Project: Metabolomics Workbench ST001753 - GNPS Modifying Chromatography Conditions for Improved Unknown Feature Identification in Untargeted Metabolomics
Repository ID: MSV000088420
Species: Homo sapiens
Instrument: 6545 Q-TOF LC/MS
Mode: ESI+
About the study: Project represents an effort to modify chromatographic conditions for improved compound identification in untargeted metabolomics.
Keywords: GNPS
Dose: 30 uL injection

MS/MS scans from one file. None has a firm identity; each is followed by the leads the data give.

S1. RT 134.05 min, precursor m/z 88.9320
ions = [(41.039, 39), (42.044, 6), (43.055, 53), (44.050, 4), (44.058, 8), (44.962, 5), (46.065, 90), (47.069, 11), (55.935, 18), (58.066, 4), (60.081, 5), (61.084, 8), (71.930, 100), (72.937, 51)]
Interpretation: Likely iron adduct ion: FeHO2+. Estimated probability 0.97.

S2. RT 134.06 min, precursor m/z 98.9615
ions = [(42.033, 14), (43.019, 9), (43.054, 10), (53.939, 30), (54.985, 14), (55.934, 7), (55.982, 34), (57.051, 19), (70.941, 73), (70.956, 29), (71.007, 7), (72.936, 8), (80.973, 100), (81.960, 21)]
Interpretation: Reads as inorganic or metal-containing ion. Estimated probability 0.80.

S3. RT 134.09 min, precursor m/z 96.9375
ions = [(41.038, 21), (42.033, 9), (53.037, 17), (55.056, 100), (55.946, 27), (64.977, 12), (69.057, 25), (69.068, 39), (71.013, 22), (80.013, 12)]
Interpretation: No confident match or formula.

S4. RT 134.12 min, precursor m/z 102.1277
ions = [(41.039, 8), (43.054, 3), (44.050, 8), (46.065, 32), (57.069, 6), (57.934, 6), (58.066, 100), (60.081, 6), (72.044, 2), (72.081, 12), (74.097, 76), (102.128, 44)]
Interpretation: [M+H]+ of C6H15N, probably Triethylamine, CCN(CC)CC. Estimated probability 0.80.
Annotated peaks: 41.039 C3H5+; 44.050 C2H6N+; 46.065 C2H8N+; 57.069 C4H9+; 58.066 C3H8N+; 60.081 C3H10N+; 72.081 C4H10N+; 74.097 C4H12N+; 102.128 C6H16N+ precursor
Structure candidates for C6H15N [M+H]+, most likely first: Triethylamine, CCN(CC)CC, p=80%; none of these, p=20%

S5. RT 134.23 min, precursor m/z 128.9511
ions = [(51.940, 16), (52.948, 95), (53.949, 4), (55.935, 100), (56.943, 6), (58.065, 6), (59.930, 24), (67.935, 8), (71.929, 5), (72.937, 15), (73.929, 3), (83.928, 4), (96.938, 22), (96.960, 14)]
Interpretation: Reads as inorganic or metal-containing ion. Estimated probability 0.80.

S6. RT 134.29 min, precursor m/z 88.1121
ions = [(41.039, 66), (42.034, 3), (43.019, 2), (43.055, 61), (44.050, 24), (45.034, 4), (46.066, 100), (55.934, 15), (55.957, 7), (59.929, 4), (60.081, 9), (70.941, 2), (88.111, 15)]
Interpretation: Ion C5H14N+, likely [M+H]+ of C5H13N; structure open. Class: Organonitrogen compounds. Estimated probability 0.89.
Annotated peaks: 41.039 C3H5+; 43.055 C3H7+; 44.050 C2H6N+; 46.066 C2H8N+; 60.081 C3H10N+
Structure candidates for C5H13N [M+H]+, most likely first: N-ethylpropan-1-amine, CCCNCC, p=16%; N,N-dimethylpropan-1-amine, CCCN(C)C, p=8%; N-ethylpropan-2-amine, CCNC(C)C, p=4%; methanidyl-methyl-propan-2-ylazanium, [CH2-][NH+](C)C(C)C, p=3%; none of these, p=69%

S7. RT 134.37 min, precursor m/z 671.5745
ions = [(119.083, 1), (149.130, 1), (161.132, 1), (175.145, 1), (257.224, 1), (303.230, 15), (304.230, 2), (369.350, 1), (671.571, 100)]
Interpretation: A weak lead: CE 18:2, C45H76O2, [M+Na]+. Estimated probability 0.56.
Annotated peaks: 303.230 C18H32NaO2+; 671.571 C45H76NaO2+ precursor

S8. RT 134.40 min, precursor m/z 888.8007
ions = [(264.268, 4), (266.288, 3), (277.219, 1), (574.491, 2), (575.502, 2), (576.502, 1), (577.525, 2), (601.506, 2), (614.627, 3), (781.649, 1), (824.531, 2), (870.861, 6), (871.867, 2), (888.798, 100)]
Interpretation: Best ion formula, uncertain: C56H106NO6+.

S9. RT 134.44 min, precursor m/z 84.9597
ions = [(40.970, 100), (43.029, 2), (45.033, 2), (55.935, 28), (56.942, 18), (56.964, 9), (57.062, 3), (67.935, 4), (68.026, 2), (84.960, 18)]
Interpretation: Reads as inorganic or metal-containing ion. Estimated probability 0.80.

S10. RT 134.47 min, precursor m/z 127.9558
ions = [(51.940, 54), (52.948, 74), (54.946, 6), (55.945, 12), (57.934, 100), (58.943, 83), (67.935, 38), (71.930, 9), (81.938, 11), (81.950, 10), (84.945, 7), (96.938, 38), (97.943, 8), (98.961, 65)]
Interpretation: Reads as inorganic or metal-containing ion. Estimated probability 0.80.

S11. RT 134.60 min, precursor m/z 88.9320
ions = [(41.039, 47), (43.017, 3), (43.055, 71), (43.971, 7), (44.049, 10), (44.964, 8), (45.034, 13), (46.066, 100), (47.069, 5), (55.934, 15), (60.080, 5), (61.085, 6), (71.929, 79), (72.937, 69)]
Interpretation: Likely iron adduct ion: FeHO2+. Estimated probability 0.97.

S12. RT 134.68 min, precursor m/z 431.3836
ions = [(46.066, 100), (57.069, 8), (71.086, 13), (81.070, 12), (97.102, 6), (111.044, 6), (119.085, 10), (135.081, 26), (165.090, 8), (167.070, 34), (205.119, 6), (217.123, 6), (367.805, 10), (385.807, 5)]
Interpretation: Ranked ion formulas (unconfirmed): C24H51N2O4+ (score 0.51, explains 56%). Under C24H51N2O4+: peaks explained: 205.119 C8H17N2O4+, 167.070 C9H11O3+, 165.090 C10H13O2+, 119.085 C9H11+, 111.044 C6H7O2+, 97.102 C7H13+, 81.070 C6H9+, 71.086 C5H11+, 57.069 C4H9+, 46.066 C2H8N+.

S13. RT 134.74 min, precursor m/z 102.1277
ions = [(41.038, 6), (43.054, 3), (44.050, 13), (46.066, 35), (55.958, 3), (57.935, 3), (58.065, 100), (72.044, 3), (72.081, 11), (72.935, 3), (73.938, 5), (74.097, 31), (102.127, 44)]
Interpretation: [M+H]+ of C6H15N, probably Triethylamine, CCN(CC)CC. Class: Organonitrogen compounds. Estimated probability 0.80.
Annotated peaks: 41.038 C3H5+; 44.050 C2H6N+; 46.066 C2H8N+; 58.065 C3H8N+; 72.081 C4H10N+; 74.097 C4H12N+; 102.127 C6H16N+ precursor
Structure candidates for C6H15N [M+H]+, most likely first: Triethylamine, CCN(CC)CC, p=80%; none of these, p=20%

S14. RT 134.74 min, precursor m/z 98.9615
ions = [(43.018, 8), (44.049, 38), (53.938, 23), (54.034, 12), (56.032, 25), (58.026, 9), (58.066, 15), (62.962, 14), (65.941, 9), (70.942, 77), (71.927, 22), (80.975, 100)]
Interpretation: Reads as inorganic or metal-containing ion. Estimated probability 0.80.

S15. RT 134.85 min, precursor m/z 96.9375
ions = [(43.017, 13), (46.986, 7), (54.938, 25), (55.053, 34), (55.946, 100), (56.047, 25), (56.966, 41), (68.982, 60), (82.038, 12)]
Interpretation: Reads as inorganic or metal-containing ion. Estimated probability 0.80.
